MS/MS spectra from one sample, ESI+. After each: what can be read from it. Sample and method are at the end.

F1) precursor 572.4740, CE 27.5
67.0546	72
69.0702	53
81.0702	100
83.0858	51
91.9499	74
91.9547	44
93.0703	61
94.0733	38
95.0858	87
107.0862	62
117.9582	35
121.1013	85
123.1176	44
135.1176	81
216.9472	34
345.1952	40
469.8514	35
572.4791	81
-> Ion formula probably C37H63O4+. RT 19.3 min.

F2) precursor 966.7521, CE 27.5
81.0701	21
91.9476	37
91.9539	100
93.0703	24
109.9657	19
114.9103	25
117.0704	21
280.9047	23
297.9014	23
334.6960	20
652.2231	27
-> Ion formula probably C63H100NO6+. Some main peaks are unassigned, so the spectrum may be mixed. RT 19.2 min.

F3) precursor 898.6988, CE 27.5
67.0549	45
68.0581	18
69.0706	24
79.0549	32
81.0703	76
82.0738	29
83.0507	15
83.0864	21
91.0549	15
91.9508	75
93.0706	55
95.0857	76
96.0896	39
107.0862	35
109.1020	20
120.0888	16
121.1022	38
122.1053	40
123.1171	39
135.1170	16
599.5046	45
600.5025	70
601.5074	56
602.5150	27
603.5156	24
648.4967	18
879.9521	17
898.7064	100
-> Fragments with one fitting formula: 135.1170 C10H15+, 123.1171 C9H15+, 121.1022 C9H13+, 109.1020 C8H13+, 107.0862 C8H11+, 95.0857 C7H11+, 93.0706 C7H9+, 91.0549 C7H7+, 83.0864 C6H11+, 83.0507 C5H7O+, 81.0703 C6H9+, 79.0549 C6H7+, 69.0706 C5H9+, 67.0549 C5H7+. Commonly read as 91.0549 (benzyl or tropylium), though other structures fit. No confident formula. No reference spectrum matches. The spectrum may be mixed. RT 19.5 min.

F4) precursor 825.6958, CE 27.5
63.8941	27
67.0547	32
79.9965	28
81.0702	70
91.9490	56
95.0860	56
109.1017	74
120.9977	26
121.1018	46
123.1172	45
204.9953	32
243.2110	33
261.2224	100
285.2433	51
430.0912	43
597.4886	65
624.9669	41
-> Ion formula probably C53H93O6+. Confidence 0.65. RT 19.2 min.
Fragment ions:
  67.0547: C5H7+
  81.0702: C6H9+
  95.0860: C7H11+
  109.1017: C8H13+
  121.1018: C9H13+
  123.1172: C9H15+
  243.2110: C18H27+
  261.2224: C18H29O+
  285.2433: C17H33O3+
  597.4886: C39H65O4+

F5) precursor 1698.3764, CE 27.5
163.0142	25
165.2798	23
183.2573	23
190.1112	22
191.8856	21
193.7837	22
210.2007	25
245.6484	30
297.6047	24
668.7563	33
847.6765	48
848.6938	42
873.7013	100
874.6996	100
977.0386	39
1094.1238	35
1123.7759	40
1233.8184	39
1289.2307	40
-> Ion formula probably C110H185O12+. Another ion of the same compound would help confirm this. Some main peaks are unassigned, so the spectrum may be mixed. RT 19.3 min.

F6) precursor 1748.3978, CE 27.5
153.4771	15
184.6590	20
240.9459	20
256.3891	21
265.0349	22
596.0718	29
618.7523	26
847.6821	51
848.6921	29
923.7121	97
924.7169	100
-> Ion formula probably C112H188NaO12+. Another ion of the same compound would help confirm this. Some main peaks are unassigned, so the spectrum may be mixed. RT 19.1 min.

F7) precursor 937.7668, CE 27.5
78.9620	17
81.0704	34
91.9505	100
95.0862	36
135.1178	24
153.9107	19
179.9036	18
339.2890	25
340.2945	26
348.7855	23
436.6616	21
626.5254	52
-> Fragments with one fitting formula: 135.1178 C10H15+, 95.0862 C7H11+, 81.0704 C6H9+. No confident formula. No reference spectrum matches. RT 19.1 min.

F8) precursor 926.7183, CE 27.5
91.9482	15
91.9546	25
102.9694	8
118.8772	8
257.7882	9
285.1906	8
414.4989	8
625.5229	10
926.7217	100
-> Ion formula probably C51H102NNaO9P+. Another ion of the same compound would help confirm this. RT 19.4 min.

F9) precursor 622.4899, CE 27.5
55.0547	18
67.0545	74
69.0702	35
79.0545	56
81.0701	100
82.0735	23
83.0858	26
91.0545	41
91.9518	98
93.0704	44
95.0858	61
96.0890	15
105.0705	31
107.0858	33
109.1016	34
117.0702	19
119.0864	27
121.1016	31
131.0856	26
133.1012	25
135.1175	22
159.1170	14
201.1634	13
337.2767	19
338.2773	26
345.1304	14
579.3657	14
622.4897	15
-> Fragments with one fitting formula: 135.1175 C10H15+, 121.1016 C9H13+, 119.0864 C9H11+, 117.0702 C9H9+, 109.1016 C8H13+, 107.0858 C8H11+, 105.0705 C8H9+, 95.0858 C7H11+, 93.0704 C7H9+, 91.0545 C7H7+, 83.0858 C6H11+, 81.0701 C6H9+, 79.0545 C6H7+, 69.0702 C5H9+, 67.0545 C5H7+, 55.0547 C4H7+. Commonly read as 91.0545 (benzyl or tropylium), though other structures fit. No confident formula. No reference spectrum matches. RT 19.8 min.

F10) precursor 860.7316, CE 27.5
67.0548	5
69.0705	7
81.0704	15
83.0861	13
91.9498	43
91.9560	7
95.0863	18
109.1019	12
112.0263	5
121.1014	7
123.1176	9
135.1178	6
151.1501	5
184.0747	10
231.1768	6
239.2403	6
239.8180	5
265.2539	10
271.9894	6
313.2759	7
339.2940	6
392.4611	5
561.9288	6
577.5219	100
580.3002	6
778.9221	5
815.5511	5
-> Fragments with one fitting formula: 135.1178 C10H15+, 123.1176 C9H15+, 121.1014 C9H13+, 109.1019 C8H13+, 95.0863 C7H11+, 83.0861 C6H11+, 81.0704 C6H9+, 69.0705 C5H9+, 67.0548 C5H7+. No confident formula. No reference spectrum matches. RT 19.5 min.

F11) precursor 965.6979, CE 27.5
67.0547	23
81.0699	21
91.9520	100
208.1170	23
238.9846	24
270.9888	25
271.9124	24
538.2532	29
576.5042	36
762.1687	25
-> Composition C61H98KO6+; not identified further. Another ion of the same compound would help confirm this. Some main peaks are unassigned, so the spectrum may be mixed. RT 19.8 min.

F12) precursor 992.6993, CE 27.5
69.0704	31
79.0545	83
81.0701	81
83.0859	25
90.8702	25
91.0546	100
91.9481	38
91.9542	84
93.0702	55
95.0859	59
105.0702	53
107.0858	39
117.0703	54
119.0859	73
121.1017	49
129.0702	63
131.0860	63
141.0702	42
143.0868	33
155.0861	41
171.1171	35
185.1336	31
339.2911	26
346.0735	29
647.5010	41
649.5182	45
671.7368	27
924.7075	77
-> Fragments with one fitting formula: 155.0861 C12H11+, 143.0868 C11H11+, 141.0702 C11H9+, 131.0860 C10H11+, 129.0702 C10H9+, 121.1017 C9H13+, 119.0859 C9H11+, 117.0703 C9H9+, 107.0858 C8H11+, 105.0702 C8H9+, 95.0859 C7H11+, 93.0702 C7H9+, 91.0546 C7H7+, 83.0859 C6H11+, 81.0701 C6H9+, 79.0545 C6H7+, 69.0704 C5H9+. Commonly read as 91.0546 (benzyl or tropylium), though other structures fit. No confident formula. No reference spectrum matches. The spectrum may be mixed. RT 19.4 min.

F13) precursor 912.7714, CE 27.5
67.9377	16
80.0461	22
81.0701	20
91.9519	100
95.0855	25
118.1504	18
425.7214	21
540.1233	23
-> Fragments with one fitting formula: 95.0855 C7H11+, 81.0701 C6H9+. No confident formula. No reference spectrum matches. RT 19.7 min.

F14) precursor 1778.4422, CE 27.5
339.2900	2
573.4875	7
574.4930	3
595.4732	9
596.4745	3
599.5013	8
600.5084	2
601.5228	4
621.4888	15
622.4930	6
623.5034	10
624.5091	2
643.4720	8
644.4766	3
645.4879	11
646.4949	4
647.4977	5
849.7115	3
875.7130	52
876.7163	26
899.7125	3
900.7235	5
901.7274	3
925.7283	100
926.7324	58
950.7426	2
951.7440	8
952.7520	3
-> Ion formula probably C116H193O12+. Another ion of the same compound would help confirm this. Some main peaks are unassigned, so the spectrum may be mixed. RT 19.8 min.

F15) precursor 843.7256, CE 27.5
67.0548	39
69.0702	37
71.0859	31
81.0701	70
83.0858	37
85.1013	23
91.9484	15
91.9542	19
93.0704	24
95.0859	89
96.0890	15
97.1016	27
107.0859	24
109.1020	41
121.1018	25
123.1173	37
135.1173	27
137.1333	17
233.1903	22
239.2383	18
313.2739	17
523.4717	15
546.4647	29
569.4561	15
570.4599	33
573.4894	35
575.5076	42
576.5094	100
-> Ion formula probably C53H96NO6+. RT 19.6 min.

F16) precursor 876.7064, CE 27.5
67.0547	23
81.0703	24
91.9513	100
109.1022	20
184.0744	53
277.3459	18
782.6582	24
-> Fragments with one fitting formula: 109.1022 C8H13+, 81.0703 C6H9+, 67.0547 C5H7+. No confident formula. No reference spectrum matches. RT 19.4 min.

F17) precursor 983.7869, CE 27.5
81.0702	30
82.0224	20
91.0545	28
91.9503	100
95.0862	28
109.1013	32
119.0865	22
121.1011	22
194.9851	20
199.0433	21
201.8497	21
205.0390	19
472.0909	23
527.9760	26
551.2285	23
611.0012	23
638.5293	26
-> Fragments with one fitting formula: 119.0865 C9H11+, 109.1013 C8H13+, 95.0862 C7H11+, 91.0545 C7H7+, 81.0702 C6H9+. Commonly read as 91.0545 (benzyl or tropylium), though other structures fit. No confident formula. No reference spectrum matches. RT 19.4 min.

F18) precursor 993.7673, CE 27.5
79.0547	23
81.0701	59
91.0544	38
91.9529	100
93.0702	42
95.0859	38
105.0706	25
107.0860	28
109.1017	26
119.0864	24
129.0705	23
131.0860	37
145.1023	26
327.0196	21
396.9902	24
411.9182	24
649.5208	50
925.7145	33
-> Ion formula probably C65H102NO6+. What was isolated is the M+1 isotope of that ion. Confidence 0.70. RT 19.5 min.

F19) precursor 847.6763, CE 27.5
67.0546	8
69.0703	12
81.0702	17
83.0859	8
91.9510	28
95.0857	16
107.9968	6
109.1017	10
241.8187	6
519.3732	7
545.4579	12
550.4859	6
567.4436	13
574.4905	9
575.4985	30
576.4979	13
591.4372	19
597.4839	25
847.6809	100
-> Ion formula probably C53H92NaO6+. RT 19.6 min.
Fragment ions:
  67.0546: C5H7+
  69.0703: C5H9+
  81.0702: C6H9+
  83.0859: C6H11+
  95.0857: C7H11+
  109.1017: C8H13+
  519.3732: C31H51O6+
  575.4985: C35H68NaO4+
  591.4372: C37H60NaO4+
  597.4839: C37H66NaO4+
  847.6809: C53H92NaO6+ precursor

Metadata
Source: Mus musculus
MS platform: Thermo Q Exactive Orbitrap
Treatment: vehicle
Material: blood plasma
Medium: control diet
Sample metadata: sample source: Plasma
Title: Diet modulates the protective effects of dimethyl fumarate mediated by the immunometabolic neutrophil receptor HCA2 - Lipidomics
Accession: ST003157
